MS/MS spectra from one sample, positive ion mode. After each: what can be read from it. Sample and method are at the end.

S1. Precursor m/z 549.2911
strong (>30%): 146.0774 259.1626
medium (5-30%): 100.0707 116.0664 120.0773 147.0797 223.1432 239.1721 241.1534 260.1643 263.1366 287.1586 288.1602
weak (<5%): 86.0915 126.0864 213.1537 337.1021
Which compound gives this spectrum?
Tentative composition C27H41N4O8+. It comes off at 3.7 min.

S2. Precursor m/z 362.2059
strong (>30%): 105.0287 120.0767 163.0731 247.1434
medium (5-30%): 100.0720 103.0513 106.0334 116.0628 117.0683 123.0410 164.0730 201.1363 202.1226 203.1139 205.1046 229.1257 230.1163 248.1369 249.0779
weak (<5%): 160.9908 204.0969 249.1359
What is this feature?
Ion C19H28N3O4+, likely [M+H]+ of C19H27N3O4; structure open. This scan alone may not settle the call. It comes off at 3.4 min.

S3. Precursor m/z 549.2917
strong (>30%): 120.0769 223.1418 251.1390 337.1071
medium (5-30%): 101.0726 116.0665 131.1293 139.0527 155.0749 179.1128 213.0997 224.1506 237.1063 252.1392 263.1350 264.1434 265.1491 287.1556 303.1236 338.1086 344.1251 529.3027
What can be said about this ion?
Ion C27H41N4O8+, likely [M+H]+ of C27H40N4O8; structure open. This scan alone may not settle the call. It comes off at 3.6 min.

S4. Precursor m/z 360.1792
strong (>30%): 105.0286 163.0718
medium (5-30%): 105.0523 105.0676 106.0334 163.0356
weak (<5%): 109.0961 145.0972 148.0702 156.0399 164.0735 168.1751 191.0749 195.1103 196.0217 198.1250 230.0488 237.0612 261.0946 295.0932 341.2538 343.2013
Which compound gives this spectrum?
Tentative composition C20H26NO5+. This scan alone may not settle the call. Some main peaks are unassigned, so the spectrum may be mixed. It comes off at 4.0 min.

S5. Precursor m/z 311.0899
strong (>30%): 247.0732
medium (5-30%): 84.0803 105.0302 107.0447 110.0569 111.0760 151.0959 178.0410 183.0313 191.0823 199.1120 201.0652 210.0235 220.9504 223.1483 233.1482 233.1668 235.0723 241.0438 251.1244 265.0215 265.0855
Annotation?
Precursor loses CH2O2 + H2O to 247.0732. Fragments with one fitting formula: 84.0803 C5H10N+. Candidate ion formulas, none certain: C13H16ClN4O3+ 0.12. It comes off at 3.9 min.

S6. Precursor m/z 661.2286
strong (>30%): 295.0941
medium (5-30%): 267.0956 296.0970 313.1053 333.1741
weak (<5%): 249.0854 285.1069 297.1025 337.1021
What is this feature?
Tentative composition C36H37O12+. Another ion of the same compound would help confirm this. It comes off at 4.1 min.

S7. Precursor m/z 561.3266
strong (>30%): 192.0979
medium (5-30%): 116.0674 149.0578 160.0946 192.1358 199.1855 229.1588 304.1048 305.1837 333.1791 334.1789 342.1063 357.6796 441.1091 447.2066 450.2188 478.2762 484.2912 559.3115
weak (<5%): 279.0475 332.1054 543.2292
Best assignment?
Ion C29H45N4O7+, likely [M+H]+ of C29H44N4O7; structure open. This scan alone may not settle the call. It comes off at 4.2 min.

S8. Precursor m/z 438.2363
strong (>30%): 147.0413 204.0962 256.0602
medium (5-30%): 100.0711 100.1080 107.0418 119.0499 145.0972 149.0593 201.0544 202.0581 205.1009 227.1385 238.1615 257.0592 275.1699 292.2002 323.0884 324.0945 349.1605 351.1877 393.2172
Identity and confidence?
Likely Dicoumaroyl Spermidine, O=C(C=Cc1ccc(O)cc1)NCCCCNCCCNC(=O)C=Cc1ccc(O)cc1 (C25H31N3O4, [M+H]+). It comes off at 3.7 min.
Ranked candidates for C25H31N3O4 [M+H]+: Dicoumaroyl Spermidine, O=C(C=Cc1ccc(O)cc1)NCCCCNCCCNC(=O)C=Cc1ccc(O)cc1: 0.81 | none of these: 0.19

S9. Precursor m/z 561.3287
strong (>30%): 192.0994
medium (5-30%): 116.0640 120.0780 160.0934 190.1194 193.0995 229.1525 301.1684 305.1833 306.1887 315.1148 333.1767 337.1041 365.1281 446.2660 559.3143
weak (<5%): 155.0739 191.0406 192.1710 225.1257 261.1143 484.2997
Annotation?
Ion C29H45N4O7+, likely [M+H]+ of C29H44N4O7; structure open. This scan alone may not settle the call. It comes off at 4.1 min.

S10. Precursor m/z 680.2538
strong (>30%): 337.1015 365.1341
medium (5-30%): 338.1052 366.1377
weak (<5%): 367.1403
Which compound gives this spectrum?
Candidate ion formulas, none certain: C32H42NO15+ 0.42. It comes off at 4.2 min.

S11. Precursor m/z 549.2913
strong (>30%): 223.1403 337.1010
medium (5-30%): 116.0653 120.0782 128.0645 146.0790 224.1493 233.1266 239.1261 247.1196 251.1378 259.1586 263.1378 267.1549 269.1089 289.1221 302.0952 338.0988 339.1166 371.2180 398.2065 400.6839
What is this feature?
Ion C27H41N4O8+, likely [M+H]+ of C27H40N4O8; structure open. This scan alone may not settle the call. It comes off at 3.5 min.

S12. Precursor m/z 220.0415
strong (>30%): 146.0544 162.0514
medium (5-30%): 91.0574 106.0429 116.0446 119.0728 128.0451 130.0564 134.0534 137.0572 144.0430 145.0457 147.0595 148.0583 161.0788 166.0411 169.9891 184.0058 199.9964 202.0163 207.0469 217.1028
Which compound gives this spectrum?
Tentative composition C11H10NO2S+. This scan alone may not settle the call. Some main peaks are unassigned, so the spectrum may be mixed. It comes off at 3.2 min.

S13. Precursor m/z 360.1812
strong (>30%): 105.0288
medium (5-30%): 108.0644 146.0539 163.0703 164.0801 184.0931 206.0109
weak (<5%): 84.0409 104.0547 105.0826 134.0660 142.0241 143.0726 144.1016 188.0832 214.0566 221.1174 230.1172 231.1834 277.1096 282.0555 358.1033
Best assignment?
Tentative composition C20H26NO5+. Some main peaks are unassigned, so the spectrum may be mixed. It comes off at 3.1 min.

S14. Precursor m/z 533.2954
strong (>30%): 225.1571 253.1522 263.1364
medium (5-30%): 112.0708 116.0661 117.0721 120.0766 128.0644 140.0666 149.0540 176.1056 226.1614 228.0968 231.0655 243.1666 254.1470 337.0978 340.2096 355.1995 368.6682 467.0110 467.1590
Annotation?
Ion C27H41N4O7+, likely [M+H]+ of C27H40N4O7; structure open. This scan alone may not settle the call. It comes off at 3.6 min.

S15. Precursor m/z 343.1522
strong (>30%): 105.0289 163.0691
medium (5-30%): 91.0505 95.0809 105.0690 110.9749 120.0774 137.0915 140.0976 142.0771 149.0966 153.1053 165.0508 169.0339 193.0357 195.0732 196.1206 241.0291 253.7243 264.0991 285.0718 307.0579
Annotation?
Composition C20H23O5+; not identified further. Some main peaks are unassigned, so the spectrum may be mixed. It comes off at 4.3 min.

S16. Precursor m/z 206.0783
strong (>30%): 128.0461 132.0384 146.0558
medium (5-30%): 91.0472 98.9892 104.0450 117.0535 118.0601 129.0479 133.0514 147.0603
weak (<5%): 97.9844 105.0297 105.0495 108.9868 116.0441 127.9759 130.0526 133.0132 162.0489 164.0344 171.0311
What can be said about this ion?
Precursor loses C2H4O2 to 146.0558. Fragments with one fitting formula: 117.0535 C5H9O3+. It comes off at 3.8 min.

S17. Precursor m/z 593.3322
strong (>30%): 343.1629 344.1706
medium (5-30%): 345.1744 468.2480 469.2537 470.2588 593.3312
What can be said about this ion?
Ion C33H45N4O6+, likely [M+H]+ of C33H44N4O6; structure open. It comes off at 4.4 min.
Ranked candidates for C33H44N4O6 [M+H]+: CCC1=C(C)C(Cc2[nH]c(C=C3N=C(CC4NC(=O)C(C)C4CC)C(C)=C3CCC(=O)O)c(CCC(=O)O)c2C)NC1=O (in silico): 0.16 | none of these: 0.84

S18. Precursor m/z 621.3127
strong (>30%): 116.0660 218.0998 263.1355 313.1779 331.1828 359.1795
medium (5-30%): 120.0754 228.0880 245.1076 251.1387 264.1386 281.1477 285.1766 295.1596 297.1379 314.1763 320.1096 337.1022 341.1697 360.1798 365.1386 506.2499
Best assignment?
Ion C30H45N4O10+, likely [M+H]+ of C30H44N4O10; structure open. It comes off at 4.0 min.

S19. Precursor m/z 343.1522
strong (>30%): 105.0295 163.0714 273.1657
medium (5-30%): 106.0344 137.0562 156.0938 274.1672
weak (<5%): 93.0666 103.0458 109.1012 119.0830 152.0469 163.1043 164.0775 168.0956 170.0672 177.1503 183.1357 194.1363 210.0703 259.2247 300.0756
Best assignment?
Composition C20H23O5+; not identified further. Some main peaks are unassigned, so the spectrum may be mixed. It comes off at 4.0 min.

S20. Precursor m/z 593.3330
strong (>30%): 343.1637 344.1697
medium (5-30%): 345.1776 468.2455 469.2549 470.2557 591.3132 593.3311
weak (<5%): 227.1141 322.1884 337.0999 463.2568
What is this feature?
Ion C33H45N4O6+, likely [M+H]+ of C33H44N4O6; structure open. It comes off at 4.4 min.
Ranked candidates for C33H44N4O6 [M+H]+: CCC1=C(C)C(=O)NC1CC1=NC(=Cc2[nH]c(CC3NC(=O)C(CC)C3C)c(C)c2CCC(=O)O)C(CCC(=O)O)=C1C (in silico): 0.12 | CCC=C(C)C(Cc1[nH]c(C=C2N=C(CC3NC(=O)C(C)=C3CC)C(C)=C2CCC(=O)O)c(CCC(=O)O)c1C)NC=O: 0.04 | none of these: 0.84

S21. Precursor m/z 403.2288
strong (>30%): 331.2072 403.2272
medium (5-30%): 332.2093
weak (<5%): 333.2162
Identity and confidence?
Ion C18H36NaO8+, likely [M+Na]+ of C18H36O8; structure open. It comes off at 4.3 min.
Ranked candidates for C18H36O8 [M+Na]+: CC(O)COC(C)COC(C)COC(C)COC(C)COCCC(=O)O: 0.30 | CCC(C)COCCOCCOCCOCCOCCOCCC(=O)O: 0.12 | CC(O)COC(C)COC(C)COC(C)COC(C)COC(C)C(=O)O (in silico): 0.03 | none of these: 0.55

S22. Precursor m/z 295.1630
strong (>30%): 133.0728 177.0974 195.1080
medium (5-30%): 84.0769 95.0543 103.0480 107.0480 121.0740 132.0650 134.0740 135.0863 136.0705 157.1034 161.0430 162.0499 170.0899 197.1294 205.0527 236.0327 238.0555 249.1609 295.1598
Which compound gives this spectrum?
Fragments with one fitting formula: 121.0740 C7H9N2+, 103.0480 C3H7N2O2+. It comes off at 3.0 min.

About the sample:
Organism: Mus musculus
MS platform: maXis
Sample metadata: material: feces; strain: C57BL/6NHsd
Dataset: Letrozole Treated Mice Fecal Metabolome
Repository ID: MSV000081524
